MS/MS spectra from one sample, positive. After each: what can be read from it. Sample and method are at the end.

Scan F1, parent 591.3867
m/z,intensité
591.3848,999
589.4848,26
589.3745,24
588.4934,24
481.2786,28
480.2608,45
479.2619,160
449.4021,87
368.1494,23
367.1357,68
Ion formula probably C34H55O8+. Observed at 618 s.

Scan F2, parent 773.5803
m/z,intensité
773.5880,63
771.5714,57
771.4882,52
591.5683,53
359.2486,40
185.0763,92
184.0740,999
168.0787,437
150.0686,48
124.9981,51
Ion C42H82N2O8P+, likely [M+NH4]+ of C42H78NO8P; structure open. Observed at 583 s.
Annotated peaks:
- 773.5880: precursor
- 184.0740: C5H15NO4P+
- 168.0787: C5H15NO3P+
- 124.9981: C4HN2O3+

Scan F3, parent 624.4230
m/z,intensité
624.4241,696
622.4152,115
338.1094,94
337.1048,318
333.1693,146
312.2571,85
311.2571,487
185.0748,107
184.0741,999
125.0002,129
A weak lead: PC O-23:1;O2, C31H62NO9P, [M+H]+. Observed at 526 s.
Annotated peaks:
- 624.4241: precursor
- 337.1048: C13H22O8P+
- 311.2571: C19H35O3+
- 184.0741: C5H15NO4P+
- 125.0002: C2H6O4P+

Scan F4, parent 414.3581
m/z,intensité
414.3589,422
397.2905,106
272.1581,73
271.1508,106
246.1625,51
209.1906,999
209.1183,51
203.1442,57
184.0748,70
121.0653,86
Ion C24H48NO4+, likely [M+NH4]+ of C24H44O4; structure open. Class: Fatty Acyls. Observed at 491 s.
Annotated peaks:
- 414.3589: precursor
- 209.1906: C14H25O+
- 209.1183: C12H17O3+
- 203.1442: C14H19O+
- 121.0653: C8H9O+

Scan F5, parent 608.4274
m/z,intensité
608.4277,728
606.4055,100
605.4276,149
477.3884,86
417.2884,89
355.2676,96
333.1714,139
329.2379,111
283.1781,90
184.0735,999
Likely the lipid PC 23:0 (C31H62NO8P, [M+H]+). Observed at 543 s.
Annotated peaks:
- 608.4277: precursor
- 333.1714: C19H25O5+
- 184.0735: C5H15NO4P+

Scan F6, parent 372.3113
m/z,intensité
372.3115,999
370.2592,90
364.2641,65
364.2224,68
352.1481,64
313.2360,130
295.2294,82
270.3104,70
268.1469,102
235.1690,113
Ion formula probably C21H42NO4+. Observed at 438 s.

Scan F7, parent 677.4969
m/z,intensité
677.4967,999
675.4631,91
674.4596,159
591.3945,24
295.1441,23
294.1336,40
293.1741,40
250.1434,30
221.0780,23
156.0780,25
Formula: undetermined. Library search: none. Observed at 651 s.

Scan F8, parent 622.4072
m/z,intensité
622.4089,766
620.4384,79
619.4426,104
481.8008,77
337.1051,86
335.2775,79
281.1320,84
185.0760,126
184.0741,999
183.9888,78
A weak lead: PC 23:1;O, C31H60NO9P, [M+H]+. Observed at 490 s.
Annotated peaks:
- 622.4089: precursor
- 335.2775: C18H39O5+
- 184.0741: C5H15NO4P+

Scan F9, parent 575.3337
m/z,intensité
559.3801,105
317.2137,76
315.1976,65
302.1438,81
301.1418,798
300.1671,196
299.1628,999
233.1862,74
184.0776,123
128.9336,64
Ion formula probably C34H48NaO6+. Observed at 455 s.
Annotated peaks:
- 317.2137: C20H29O3+
- 315.1976: C20H27O3+
- 233.1862: C14H26NaO+

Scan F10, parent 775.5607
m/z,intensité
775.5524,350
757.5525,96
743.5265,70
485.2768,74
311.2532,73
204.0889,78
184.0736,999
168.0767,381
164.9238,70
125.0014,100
Ion formula probably C41H80N2O9P+. Observed at 527 s.
Annotated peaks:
- 775.5524: precursor
- 757.5525: C41H78N2O8P+
- 184.0736: C5H15NO4P+

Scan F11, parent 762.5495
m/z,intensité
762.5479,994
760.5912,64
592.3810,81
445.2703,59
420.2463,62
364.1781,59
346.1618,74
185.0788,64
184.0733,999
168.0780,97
A weak lead: PC O-36:7, C44H76NO7P, [M+H]+. A better scan would help confirm this. Observed at 663 s.
Annotated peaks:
- 762.5479: precursor
- 592.3810: C33H55NO6P+
- 445.2703: C23H42O6P+
- 184.0733: C5H15NO4P+
- 168.0780: C5H15NO3P+

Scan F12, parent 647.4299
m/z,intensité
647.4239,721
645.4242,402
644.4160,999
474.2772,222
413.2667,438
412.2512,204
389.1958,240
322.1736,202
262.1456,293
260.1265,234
Ion formula probably C35H61NNaO8+. The selected precursor is its M+1 isotope peak. Observed at 626 s.

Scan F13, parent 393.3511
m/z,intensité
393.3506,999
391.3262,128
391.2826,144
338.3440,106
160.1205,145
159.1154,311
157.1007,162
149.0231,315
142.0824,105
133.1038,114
Ion formula probably C29H45+. Another ion of the same compound would help confirm this. Observed at 639 s.

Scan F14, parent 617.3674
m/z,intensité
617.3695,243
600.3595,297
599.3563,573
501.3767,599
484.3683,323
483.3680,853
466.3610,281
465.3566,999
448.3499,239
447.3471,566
Mass differences fit H2O to 599.3563. Tentative formulas, best first: C33H54NaO9+ (95% of fragment height). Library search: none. Observed at 367 s.

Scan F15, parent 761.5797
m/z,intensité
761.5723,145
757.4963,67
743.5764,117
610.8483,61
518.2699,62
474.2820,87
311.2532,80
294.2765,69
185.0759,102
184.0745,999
Ion C41H82N2O8P+, likely [M+NH4]+ of C41H78NO8P; structure open. Class: Glycerophospholipids. Observed at 518 s.
Annotated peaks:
- 743.5764: C41H80N2O7P+
- 184.0745: C5H15NO4P+

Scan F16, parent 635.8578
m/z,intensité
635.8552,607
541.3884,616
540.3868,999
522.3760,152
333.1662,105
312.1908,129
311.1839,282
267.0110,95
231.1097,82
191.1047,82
Formula: undetermined. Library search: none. Observed at 360 s.

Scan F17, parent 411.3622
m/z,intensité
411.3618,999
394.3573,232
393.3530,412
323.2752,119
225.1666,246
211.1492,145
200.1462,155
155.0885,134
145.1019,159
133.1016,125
Composition C29H47O+; not identified further. Observed at 642 s.

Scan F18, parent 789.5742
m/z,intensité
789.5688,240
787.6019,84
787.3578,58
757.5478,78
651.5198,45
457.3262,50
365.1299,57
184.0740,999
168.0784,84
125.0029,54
Ion C42H82N2O9P+, likely [M+NH4]+ of C42H78NO9P; structure open. Observed at 548 s.
Annotated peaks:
- 789.5688: precursor
- 757.5478: C41H78N2O8P+
- 184.0740: C5H15NO4P+
- 168.0784: C5H15NO3P+

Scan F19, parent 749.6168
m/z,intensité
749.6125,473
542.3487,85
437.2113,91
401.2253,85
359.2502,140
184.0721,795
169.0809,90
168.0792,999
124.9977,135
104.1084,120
Likely the lipid PC O-33:1 (C41H82NO7P, [M+NH4]+). Observed at 503 s.
Annotated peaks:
- 749.6125: precursor
- 168.0792: C5H15NO3P+
- 124.9977: C4HN2O3+
- 104.1084: C5H14NO+

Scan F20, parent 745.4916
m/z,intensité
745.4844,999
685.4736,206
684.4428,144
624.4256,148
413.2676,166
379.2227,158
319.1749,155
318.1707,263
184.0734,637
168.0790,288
Mass differences fit C2H4O2 to 685.4736. Formula: undetermined. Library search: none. Observed at 627 s.

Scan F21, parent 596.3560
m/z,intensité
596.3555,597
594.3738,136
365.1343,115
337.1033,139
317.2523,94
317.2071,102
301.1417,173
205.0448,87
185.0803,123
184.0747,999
Ion formula probably C28H55NO10P+. Observed at 469 s.
Annotated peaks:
- 596.3555: precursor
- 365.1343: C15H26O8P+
- 337.1033: C13H22O8P+

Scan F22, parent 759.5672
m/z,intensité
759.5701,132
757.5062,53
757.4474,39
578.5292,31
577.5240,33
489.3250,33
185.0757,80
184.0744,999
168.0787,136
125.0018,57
A weak lead: PC 34:2, C42H80NO8P, [M+H]+. The selected precursor is its M+1 isotope peak. Observed at 597 s.

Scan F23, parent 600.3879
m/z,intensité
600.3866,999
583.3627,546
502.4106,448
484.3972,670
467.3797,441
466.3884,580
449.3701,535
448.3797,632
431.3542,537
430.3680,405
Mass differences fit NH3 to 583.3627, H3PO4 to 502.4106. Formula: undetermined. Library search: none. Observed at 385 s.

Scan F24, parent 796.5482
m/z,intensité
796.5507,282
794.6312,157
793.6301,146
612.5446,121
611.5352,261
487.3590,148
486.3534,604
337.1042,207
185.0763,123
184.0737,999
Ion C44H79NO9P+, likely [M+H]+ of C44H78NO9P; structure open. Class: Glycerophospholipids. Observed at 635 s.
Annotated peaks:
- 796.5507: precursor
- 612.5446: C37H75NO3P+
- 184.0737: C5H15NO4P+

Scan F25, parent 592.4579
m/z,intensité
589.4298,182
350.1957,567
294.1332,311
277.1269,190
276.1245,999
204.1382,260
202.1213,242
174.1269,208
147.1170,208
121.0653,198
Low-mass fragments fit 147.1170 C11H15+. Formula: undetermined. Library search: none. Observed at 668 s.

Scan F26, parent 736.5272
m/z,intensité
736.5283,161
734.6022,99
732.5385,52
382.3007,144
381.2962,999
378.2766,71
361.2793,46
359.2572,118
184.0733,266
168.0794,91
Composition C42H75NO7P+; not identified further. Observed at 594 s.

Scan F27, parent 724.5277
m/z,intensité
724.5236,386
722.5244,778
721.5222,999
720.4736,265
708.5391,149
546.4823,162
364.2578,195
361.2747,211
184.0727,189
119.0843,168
Ion formula probably C41H75NO7P+. Some main peaks are unassigned, so the spectrum may be mixed. Observed at 653 s.

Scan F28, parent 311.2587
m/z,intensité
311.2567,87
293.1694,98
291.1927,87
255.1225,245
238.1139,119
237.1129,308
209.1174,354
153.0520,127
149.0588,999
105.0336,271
Ion formula probably C19H35O3+. May be an in-source fragment. Observed at 416 s.

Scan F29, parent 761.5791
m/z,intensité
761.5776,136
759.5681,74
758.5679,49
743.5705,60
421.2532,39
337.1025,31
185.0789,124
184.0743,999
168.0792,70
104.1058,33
Ion formula probably C41H82N2O8P+. Observed at 558 s.
Annotated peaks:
- 761.5776: precursor
- 743.5705: C41H80N2O7P+
- 184.0743: C5H15NO4P+
- 168.0792: C5H15NO3P+

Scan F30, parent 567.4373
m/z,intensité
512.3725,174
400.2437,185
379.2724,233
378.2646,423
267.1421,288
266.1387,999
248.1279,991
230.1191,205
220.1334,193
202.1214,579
Tentative formulas, best first: C32H59N2O6+ (75% of fragment height). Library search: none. Observed at 632 s.

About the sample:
Organism: Tunicata
Mass spectrometer: Bruker Maxis qTOF
Preparation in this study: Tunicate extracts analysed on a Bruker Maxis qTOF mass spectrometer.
Setting: South Africa marine collection
Material: tunicate extract
Method: Bruker Maxis qTOF
Title: South African Tunicate Collection
MassIVE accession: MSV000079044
